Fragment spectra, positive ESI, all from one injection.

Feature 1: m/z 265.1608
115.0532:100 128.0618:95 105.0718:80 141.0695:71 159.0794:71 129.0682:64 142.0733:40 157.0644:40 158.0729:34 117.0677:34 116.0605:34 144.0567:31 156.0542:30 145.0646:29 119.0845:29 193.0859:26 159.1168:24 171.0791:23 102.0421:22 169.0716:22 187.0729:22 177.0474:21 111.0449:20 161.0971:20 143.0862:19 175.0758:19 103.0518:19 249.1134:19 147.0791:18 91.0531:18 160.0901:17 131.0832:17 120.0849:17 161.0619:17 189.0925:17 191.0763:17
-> Tentative composition C19H21O+. Retention time: 2.9 min.

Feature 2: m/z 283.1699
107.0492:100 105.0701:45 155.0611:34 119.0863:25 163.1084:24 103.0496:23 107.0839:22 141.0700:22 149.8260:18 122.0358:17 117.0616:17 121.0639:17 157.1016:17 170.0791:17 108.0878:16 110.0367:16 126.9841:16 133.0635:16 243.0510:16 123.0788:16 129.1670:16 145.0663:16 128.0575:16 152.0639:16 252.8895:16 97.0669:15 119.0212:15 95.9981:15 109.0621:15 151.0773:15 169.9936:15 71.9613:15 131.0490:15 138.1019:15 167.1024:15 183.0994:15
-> Tentative composition C19H23O2+. Much of the strong signal is not assigned to this ion. Retention time: 3.5 min.

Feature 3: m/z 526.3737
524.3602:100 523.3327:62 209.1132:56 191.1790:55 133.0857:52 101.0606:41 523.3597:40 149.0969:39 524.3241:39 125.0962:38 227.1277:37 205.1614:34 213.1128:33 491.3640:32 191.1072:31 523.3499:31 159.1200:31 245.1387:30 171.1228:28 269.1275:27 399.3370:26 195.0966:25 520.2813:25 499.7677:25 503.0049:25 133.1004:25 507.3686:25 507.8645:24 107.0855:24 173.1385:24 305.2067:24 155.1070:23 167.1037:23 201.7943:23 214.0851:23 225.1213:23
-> Tentative composition C29H52NO7+. Retention time: 6.6 min.

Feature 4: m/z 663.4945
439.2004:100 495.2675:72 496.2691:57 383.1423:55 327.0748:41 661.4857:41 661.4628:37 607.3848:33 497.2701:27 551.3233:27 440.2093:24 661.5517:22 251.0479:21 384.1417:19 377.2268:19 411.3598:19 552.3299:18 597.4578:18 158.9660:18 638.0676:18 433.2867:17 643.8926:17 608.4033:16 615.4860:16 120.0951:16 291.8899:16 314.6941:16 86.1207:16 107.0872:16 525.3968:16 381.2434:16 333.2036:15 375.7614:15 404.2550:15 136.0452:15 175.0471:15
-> Tentative composition C36H68N2NaO7+. The call may need more than this one scan. Much of the strong signal is not assigned to this ion. Retention time: 8.6 min.

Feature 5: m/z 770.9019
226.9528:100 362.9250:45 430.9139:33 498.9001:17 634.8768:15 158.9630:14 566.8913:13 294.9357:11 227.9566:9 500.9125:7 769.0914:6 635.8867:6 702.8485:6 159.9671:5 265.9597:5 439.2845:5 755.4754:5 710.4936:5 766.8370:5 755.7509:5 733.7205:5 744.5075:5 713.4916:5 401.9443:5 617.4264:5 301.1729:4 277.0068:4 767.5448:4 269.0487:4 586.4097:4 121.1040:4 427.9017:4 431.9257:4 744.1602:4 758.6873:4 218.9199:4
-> Reads as salt cluster ion (C12H22O20P2Na8K+). Retention time: 9.6 min.

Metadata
Source given for the study: LapTop
Mass spectrometer: maXis
Study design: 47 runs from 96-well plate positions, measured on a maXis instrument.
Data set: LapTop v2
